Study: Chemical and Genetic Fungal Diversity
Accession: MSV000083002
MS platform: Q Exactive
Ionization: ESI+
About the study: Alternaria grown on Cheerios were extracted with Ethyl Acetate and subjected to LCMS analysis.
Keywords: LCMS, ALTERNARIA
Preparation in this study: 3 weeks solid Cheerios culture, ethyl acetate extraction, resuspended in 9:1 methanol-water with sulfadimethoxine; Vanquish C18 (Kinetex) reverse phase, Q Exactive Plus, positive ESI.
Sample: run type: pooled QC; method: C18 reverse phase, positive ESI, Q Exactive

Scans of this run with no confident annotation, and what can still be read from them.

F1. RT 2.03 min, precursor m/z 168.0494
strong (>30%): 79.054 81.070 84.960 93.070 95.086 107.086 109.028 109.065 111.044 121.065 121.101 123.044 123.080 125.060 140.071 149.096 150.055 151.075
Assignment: Small ions: 121.065 C8H9O+, 109.065 C7H9O+, 93.070 C7H9+, 81.070 C6H9+, 79.054 C6H7+.

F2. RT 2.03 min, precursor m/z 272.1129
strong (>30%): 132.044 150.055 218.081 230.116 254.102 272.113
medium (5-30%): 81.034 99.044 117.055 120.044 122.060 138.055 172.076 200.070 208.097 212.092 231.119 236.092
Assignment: Composition C12H18NO6+; not identified further.
Annotated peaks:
- 272.113 C12H18NO6+ precursor
- 254.102 C12H16NO5+
- 236.092 C12H14NO4+
- 218.081 C12H12NO3+
- 212.092 C10H14NO4+
- 208.097 C11H14NO3+
- 200.070 C12H10NO2+
- 172.076 C11H10NO+
- 150.055 C8H8NO2+
- 138.055 C7H8NO2+
- 132.044 C8H6NO+
- 122.060 C7H8NO+
- 120.044 C7H6NO+
- 117.055 C5H9O3+
- 99.044 C5H7O2+
- 81.034 C5H5O+

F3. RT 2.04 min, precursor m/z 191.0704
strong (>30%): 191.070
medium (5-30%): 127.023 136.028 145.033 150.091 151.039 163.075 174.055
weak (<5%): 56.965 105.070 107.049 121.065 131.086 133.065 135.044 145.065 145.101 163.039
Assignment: Likely calcium adduct ion: CaC5H15N2O3+.

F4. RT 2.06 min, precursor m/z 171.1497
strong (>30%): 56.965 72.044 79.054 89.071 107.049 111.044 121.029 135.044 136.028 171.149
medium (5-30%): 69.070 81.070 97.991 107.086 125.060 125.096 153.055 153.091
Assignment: Best ion formula, uncertain: C9H19N2O+. A better scan would help confirm this.

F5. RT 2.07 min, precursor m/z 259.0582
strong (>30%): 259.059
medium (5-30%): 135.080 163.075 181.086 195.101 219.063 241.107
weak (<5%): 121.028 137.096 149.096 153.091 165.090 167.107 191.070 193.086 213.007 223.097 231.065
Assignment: Small ions: 135.080 C9H11O+.

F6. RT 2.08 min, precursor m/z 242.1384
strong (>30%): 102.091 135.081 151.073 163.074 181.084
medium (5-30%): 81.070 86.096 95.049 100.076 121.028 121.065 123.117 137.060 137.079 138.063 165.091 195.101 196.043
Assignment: Composition C12H20NO4+; not identified further.
Annotated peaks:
- 195.101 C11H15O3+
- 165.091 C10H13O2+
- 137.060 C8H9O2+
- 135.081 C9H11O+
- 123.117 C9H15+
- 121.065 C8H9O+
- 121.028 C7H5O2+
- 95.049 C6H7O+
- 81.070 C6H9+

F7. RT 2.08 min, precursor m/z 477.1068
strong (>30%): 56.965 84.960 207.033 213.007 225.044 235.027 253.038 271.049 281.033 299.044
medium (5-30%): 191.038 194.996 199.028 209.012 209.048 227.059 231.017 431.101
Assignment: Likely metal adduct ion.

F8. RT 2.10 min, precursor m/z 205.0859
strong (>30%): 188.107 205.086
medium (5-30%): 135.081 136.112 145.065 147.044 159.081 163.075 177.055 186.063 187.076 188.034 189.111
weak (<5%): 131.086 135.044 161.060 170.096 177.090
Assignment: Composition C12H13O3+; not identified further.

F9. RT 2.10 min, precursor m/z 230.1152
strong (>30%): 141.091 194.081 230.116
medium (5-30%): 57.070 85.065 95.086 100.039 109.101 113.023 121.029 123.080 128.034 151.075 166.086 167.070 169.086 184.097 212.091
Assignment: Best ion formula, uncertain: C12H17NNaO2+. This ion alone may not settle the call.
Annotated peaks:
- 230.116 C12H17NNaO2+ precursor
- 166.086 C9H12NO2+
- 151.075 C9H11O2+
- 141.091 C8H13O2+
- 123.080 C8H11O+
- 121.029 C7H5O2+
- 109.101 C8H13+
- 100.039 C4H6NO2+
- 95.086 C7H11+
- 85.065 C5H9O+
- 57.070 C4H9+

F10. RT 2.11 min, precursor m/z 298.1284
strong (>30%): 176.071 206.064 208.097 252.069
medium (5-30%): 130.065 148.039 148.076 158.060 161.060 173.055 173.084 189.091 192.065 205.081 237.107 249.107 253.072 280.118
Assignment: Best ion formula, uncertain: C14H20NO6+.
Chance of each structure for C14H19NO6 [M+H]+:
- 10% Triticone E, CCC=C1C=CC(=O)C(O)C12C(=O)N(OC)C(C)(O)C2O
- 90% not listed
Annotated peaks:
- 280.118 C14H18NO5+
- 208.097 C11H14NO3+
- 192.065 C10H10NO3+
- 189.091 C12H13O2+
- 176.071 C10H10NO2+
- 161.060 C10H9O2+
- 158.060 C10H8NO+
- 148.076 C9H10NO+
- 148.039 C8H6NO2+
- 130.065 C9H8N+

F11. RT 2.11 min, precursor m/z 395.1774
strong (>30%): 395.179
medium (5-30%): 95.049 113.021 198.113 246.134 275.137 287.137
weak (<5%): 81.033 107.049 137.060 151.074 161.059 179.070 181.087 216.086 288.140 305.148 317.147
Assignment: Best ion formula, uncertain: C17H28N2NaO7+.
Annotated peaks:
- 395.179 C17H28N2NaO7+ precursor
- 317.147 C15H22N2NaO4+
- 305.148 C14H22N2NaO4+
- 287.137 C14H20N2NaO3+
- 275.137 C13H20N2NaO3+
- 246.134 C11H20NO5+
- 216.086 C9H14NO5+
- 198.113 C10H16NO3+
- 181.087 C10H13O3+
- 179.070 C10H11O3+
- 161.059 C10H9O2+
- 151.074 C7H12NaO2+
- 137.060 C8H9O2+
- 113.021 C3H6NaO3+
- 107.049 C7H7O+
- 95.049 C6H7O+
- 81.033 C5H5O+

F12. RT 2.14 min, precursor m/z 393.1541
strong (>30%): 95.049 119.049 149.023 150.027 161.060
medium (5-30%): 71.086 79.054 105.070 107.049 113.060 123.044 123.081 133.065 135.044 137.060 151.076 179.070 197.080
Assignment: Best ion formula, uncertain: C20H25O8+.
Chance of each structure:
- 19% Vermiculine, CC(=O)CC1CCC(=O)C=CC(=O)OC(CC(C)=O)CCC(=O)C=CC(=O)O1 as [M+H]+
- 10% Diplopyrone, CC(O)C1C=CC2OC(=O)C=CC2O1 as [2M+H]+
- 3% Diplobifuranylone D, CC(O)C1C=CC(C2C=CC(=O)O2)O1 as [2M+H]+
- 68% not listed
Annotated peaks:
- 197.080 C10H13O4+
- 179.070 C10H11O3+
- 161.060 C10H9O2+
- 151.076 C9H11O2+
- 149.023 C8H5O3+
- 137.060 C8H9O2+
- 135.044 C8H7O2+
- 133.065 C9H9O+
- 123.081 C8H11O+
- 123.044 C7H7O2+
- 119.049 C8H7O+
- 113.060 C6H9O2+
- 107.049 C7H7O+
- 105.070 C8H9+
- 95.049 C6H7O+
- 79.054 C6H7+
- 71.086 C5H11+

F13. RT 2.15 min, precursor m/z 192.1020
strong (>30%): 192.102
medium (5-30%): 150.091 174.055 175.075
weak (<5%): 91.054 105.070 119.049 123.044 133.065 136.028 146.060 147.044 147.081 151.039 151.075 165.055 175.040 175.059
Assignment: Composition C11H14NO2+; not identified further. A better scan would help confirm this.

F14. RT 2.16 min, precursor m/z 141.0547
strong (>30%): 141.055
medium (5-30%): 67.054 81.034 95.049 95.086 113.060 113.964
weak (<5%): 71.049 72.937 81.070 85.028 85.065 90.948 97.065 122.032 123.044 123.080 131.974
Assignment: Likely formula C7H8O3 ([M+H]+, ion C7H9O3+).
Annotated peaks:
- 141.055 C7H9O3+ precursor
- 123.044 C7H7O2+
- 113.060 C6H9O2+
- 97.065 C6H9O+
- 95.049 C6H7O+
- 85.065 C5H9O+
- 85.028 C4H5O2+
- 81.034 C5H5O+
- 71.049 C4H7O+
- 67.054 C5H7+

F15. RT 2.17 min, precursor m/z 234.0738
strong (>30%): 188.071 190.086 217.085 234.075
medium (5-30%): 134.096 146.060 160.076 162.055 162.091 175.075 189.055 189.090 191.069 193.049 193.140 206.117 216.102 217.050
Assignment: Best ion formula, uncertain: C10H13NNaO4+. This ion alone may not settle the call.

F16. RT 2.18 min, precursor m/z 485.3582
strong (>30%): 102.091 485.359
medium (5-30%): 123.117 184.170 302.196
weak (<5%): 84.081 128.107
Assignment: [M+H]+ of C26H48N2O6, probably CC1(C)CC(OC(=O)CCC(=O)OC2CC(C)(C)N(CCO)C(C)(C)C2)CC(C)(C)N1CCO. Likely class: Piperidines.
Chance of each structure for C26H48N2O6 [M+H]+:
- 72% CC1(C)CC(OC(=O)CCC(=O)OC2CC(C)(C)N(CCO)C(C)(C)C2)CC(C)(C)N1CCO
- 4% CCON1C(C)(C)CC(OC(=O)CCC(=O)OC2CC(C)(C)N(OCC)C(C)(C)C2)CC1(C)C
- 24% not listed
Annotated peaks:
- 485.359 C26H49N2O6+ precursor
- 302.196 C15H28NO5+
- 184.170 C11H22NO+
- 128.107 C7H14NO+
- 123.117 C9H15+
- 102.091 C5H12NO+
- 84.081 C5H10N+ tetrahydropyridinium (piperidine type)

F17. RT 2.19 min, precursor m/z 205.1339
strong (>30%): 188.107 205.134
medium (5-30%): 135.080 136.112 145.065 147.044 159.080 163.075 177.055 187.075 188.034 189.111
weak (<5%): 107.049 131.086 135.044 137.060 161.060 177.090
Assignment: Best ion formula, uncertain: C12H17N2O+.
Annotated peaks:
- 205.134 C12H17N2O+ precursor
- 188.107 C12H14NO+
- 159.080 C11H11O+
- 145.065 C10H9O+
- 136.112 C9H14N+
- 135.080 C9H11O+
- 131.086 C10H11+
- 107.049 C7H7O+

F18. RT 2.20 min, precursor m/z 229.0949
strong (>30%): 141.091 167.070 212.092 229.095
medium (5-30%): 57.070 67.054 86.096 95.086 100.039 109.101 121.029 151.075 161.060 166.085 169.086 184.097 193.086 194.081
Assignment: Small ions: 169.086 C9H13O3+, 167.070 C9H11O3+, 109.101 C8H13+, 100.039 C4H6NO2+, 95.086 C7H11+, 86.096 C5H12N+, 67.054 C5H7+, 57.070 C4H9+. Often a marker: 86.096 (leucine or isoleucine immonium); isomers are possible.

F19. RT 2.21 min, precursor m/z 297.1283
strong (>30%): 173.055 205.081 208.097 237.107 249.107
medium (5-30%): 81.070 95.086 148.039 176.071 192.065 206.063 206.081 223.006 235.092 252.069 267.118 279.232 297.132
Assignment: Best ion formula, uncertain: C9H18N6NaO4+. A better scan would help confirm this.
Chance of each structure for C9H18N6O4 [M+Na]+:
- 8% COCN(CO)c1nc(N)nc(N(CO)COC)n1 (in silico)
- 5% COCN(COC)c1nc(N)nc(N(CO)CO)n1
- 4% COCNc1nc(NCOC)nc(N(CO)CO)n1
- 83% not listed
Annotated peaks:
- 297.132 C9H18N6NaO4+ precursor
- 267.118 C8H16N6NaO3+
- 249.107 C8H14N6NaO2+
- 237.107 C7H14N6NaO2+
- 235.092 C7H12N6NaO2+
- 205.081 C6H10N6NaO+

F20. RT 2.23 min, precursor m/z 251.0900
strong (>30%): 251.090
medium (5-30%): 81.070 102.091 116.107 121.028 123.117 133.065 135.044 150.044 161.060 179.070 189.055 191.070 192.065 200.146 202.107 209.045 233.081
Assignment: Best ion formula, uncertain: C11H16NaO5+. A better scan would help confirm this.

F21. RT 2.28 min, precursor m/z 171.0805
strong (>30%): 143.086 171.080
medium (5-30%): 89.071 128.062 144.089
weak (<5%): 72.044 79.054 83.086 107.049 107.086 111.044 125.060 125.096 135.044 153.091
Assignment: Likely formula C12H10O ([M+H]+, ion C12H11O+).
Annotated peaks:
- 171.080 C12H11O+ precursor
- 143.086 C11H11+
- 128.062 C10H8+•
- 107.049 C7H7O+
- 79.054 C6H7+

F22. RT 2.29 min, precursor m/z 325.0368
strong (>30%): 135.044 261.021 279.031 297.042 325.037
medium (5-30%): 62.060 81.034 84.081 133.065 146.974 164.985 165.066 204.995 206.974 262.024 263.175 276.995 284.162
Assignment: Likely metal adduct ion.

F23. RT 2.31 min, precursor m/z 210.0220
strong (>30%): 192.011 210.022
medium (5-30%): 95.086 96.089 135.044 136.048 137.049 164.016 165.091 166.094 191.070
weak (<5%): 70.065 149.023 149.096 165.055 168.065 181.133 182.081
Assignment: Best ion formula, uncertain: C9H8NO3S+.

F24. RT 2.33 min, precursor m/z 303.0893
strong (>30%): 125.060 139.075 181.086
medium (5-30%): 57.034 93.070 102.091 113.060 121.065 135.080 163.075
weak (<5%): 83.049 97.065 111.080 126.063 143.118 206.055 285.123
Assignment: Best ion formula, uncertain: C16H15O6+.
Annotated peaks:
- 163.075 C10H11O2+
- 139.075 C8H11O2+
- 135.080 C9H11O+
- 125.060 C7H9O2+
- 121.065 C8H9O+
- 113.060 C6H9O2+
- 97.065 C6H9O+
- 93.070 C7H9+
- 83.049 C5H7O+
- 57.034 C3H5O+

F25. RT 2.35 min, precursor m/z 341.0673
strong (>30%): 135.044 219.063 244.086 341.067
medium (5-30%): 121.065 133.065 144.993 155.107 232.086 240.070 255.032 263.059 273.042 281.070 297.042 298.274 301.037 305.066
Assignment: Likely calcium adduct ion: CaC15H18O5Na+.
